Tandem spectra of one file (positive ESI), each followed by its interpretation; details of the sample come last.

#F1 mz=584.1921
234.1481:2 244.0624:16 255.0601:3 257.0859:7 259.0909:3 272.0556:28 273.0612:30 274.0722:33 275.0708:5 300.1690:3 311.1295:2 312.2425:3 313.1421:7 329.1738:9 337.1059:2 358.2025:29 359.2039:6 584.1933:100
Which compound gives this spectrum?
Composition C33H30NO9+; not identified further. A better scan would help confirm this. Retention time: 495 s.
Annotated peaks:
- 234.1481: C14H20NO2+
- 244.0624: C13H10NO4+
- 257.0859: C8H17O9+
- 272.0556: C14H10NO5+
- 273.0612: C11H13O8+
- 274.0722: C14H12NO5+
- 275.0708: C18H11O3+
- 311.1295: C19H19O4+
- 313.1421: C19H21O4+
- 337.1059: C20H17O5+
- 584.1933: C33H30NO9+ precursor

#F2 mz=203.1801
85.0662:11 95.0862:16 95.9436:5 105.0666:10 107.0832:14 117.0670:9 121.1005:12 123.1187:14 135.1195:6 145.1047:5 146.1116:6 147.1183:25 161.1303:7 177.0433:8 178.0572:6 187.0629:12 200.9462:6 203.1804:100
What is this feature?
Composition C15H23+; not identified further. Retention time: 496 s.

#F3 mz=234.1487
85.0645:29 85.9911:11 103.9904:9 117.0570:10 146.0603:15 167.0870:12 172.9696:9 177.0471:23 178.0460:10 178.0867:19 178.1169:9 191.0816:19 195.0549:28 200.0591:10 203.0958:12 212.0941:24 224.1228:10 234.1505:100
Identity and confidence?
Tentative composition C14H20NO2+. Retention time: 496 s.

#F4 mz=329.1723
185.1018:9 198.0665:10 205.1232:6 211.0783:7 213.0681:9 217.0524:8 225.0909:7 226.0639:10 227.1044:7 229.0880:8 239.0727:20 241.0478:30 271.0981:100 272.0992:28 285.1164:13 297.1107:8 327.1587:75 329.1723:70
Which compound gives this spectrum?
Tentative composition C18H26NaO4+. A better scan would help confirm this. Retention time: 497 s.

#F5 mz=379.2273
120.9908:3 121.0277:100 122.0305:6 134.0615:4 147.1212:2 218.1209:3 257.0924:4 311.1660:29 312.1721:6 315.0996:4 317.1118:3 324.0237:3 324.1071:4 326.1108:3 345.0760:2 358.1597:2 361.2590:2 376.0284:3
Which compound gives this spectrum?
Tentative composition C25H31O3+. This ion alone may not settle the call. Retention time: 497 s.
Annotated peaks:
- 121.0277: C7H5O2+
- 311.1660: C20H23O3+ (loss of C5H8)

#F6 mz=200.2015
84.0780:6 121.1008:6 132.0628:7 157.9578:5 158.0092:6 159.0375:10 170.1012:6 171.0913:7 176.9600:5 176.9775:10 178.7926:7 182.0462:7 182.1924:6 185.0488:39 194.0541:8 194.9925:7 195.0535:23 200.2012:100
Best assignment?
Tentative composition C12H26NO+. A better scan would help confirm this. Retention time: 499 s.

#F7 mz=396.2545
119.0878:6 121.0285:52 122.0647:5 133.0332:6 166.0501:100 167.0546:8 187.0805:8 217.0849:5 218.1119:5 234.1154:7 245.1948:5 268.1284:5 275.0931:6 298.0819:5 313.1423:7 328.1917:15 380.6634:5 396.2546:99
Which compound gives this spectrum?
Ion C25H34NO3+, likely [M+H]+ of C25H33NO3; structure open. A better scan would help confirm this. Retention time: 499 s.
Annotated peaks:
- 121.0285: C7H5O2+
- 166.0501: C8H8NO3+
- 217.0849: C13H13O3+
- 328.1917: C20H26NO3+ (loss of C5H8)
- 396.2546: C25H34NO3+ precursor

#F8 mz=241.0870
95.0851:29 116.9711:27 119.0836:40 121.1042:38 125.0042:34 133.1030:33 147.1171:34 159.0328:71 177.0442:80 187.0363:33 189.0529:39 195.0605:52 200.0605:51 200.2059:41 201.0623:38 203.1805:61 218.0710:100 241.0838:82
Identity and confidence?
Unassigned. Retention time: 499 s.

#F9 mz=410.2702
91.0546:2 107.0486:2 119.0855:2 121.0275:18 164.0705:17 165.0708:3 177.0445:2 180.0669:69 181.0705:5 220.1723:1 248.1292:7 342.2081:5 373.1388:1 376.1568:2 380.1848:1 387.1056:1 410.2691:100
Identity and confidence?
Ranked ion formulas (unconfirmed): C26H36NO3+ (score 0.65, explains 71%). Top candidate: [M+H]+ of C26H35NO3. Under C26H36NO3+: fragments: 342.2081 C21H28NO3+, 248.1292 C14H18NO3+, 180.0669 C9H10NO3+, 164.0705 C9H10NO2+, 121.0275 C7H5O2+. Retention time: 500 s.

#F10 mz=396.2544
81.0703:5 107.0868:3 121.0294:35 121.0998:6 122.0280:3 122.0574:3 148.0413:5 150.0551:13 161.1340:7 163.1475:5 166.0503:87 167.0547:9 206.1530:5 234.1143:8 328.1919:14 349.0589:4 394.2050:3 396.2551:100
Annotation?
Tentative composition C25H34NO3+. Retention time: 500 s.
Annotated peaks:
- 81.0703: C6H9+
- 121.0294: C7H5O2+
- 150.0551: C8H8NO2+
- 161.1340: C12H17+
- 163.1475: C12H19+
- 166.0503: C8H8NO3+
- 206.1530: C13H20NO+
- 234.1143: C13H16NO3+
- 328.1919: C20H26NO3+ (loss of C5H8)
- 396.2551: C25H34NO3+ precursor

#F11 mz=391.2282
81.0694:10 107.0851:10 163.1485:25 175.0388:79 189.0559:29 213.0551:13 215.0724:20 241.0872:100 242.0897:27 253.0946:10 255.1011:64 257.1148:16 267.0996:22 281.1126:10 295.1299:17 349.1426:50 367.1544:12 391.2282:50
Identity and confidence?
Tentative composition C26H31O3+. A better scan would help confirm this. Retention time: 500 s.
Annotated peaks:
- 81.0694: C6H9+
- 107.0851: C8H11+
- 163.1485: C12H19+
- 175.0388: C10H7O3+
- 189.0559: C11H9O3+
- 213.0551: C13H9O3+
- 215.0724: C13H11O3+
- 241.0872: C15H13O3+
- 255.1011: C16H15O3+
- 391.2282: C26H31O3+ precursor

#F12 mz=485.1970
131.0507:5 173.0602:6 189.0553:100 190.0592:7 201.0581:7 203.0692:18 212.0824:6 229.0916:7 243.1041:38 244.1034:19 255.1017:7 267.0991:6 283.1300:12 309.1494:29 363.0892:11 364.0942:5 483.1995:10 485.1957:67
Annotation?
Ion C30H29O6+, likely [M+H]+ of C30H28O6; structure open. Likely class: Coumarins and derivatives. Retention time: 500 s.
Annotated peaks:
- 131.0507: C9H7O+
- 173.0602: C11H9O2+
- 189.0553: C11H9O3+
- 203.0692: C12H11O3+
- 243.1041: C15H15O3+
- 255.1017: C16H15O3+
- 309.1494: C20H21O3+
- 363.0892: C21H15O6+
- 485.1957: C30H29O6+ precursor

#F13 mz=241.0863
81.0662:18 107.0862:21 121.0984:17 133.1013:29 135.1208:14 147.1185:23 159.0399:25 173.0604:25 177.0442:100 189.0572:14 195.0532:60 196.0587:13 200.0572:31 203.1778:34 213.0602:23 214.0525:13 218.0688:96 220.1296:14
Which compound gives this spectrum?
Tentative composition C15H13O3+. This ion alone may not settle the call. Some main peaks are unassigned, so the spectrum may be mixed. Retention time: 501 s.

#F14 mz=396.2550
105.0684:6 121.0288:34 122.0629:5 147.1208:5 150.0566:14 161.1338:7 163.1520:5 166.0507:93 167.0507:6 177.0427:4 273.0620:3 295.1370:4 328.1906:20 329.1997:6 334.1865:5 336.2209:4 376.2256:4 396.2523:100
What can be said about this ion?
Tentative composition C25H34NO3+. Retention time: 501 s.
Annotated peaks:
- 121.0288: C7H5O2+
- 150.0566: C8H8NO2+
- 161.1338: C12H17+
- 166.0507: C8H8NO3+
- 167.0507: C12H7O+
- 328.1906: C20H26NO3+ (loss of C5H8)
- 396.2523: C25H34NO3+ precursor

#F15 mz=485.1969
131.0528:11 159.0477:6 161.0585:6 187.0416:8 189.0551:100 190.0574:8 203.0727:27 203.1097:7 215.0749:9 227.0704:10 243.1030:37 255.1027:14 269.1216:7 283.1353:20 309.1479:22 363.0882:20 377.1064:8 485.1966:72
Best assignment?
Ion C30H29O6+, likely [M+H]+ of C30H28O6; structure open. Likely class: Coumarins and derivatives. Retention time: 502 s.
Annotated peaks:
- 189.0551: C11H9O3+
- 203.0727: C12H11O3+
- 227.0704: C14H11O3+
- 243.1030: C15H15O3+
- 255.1027: C16H15O3+
- 283.1353: C18H19O3+
- 309.1479: C20H21O3+
- 363.0882: C21H15O6+
- 377.1064: C22H17O6+
- 485.1966: C30H29O6+ precursor

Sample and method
Organism: Citrus sinensis
Mass spectrometer: maXis 4G
Preparation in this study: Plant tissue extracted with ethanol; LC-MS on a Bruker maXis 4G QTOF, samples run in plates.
Sample metadata: material: Roots; health: Sick; hlb disease rating: 4.5; strain: Parson Brown; genotype: rootstock: Sour Orange
Data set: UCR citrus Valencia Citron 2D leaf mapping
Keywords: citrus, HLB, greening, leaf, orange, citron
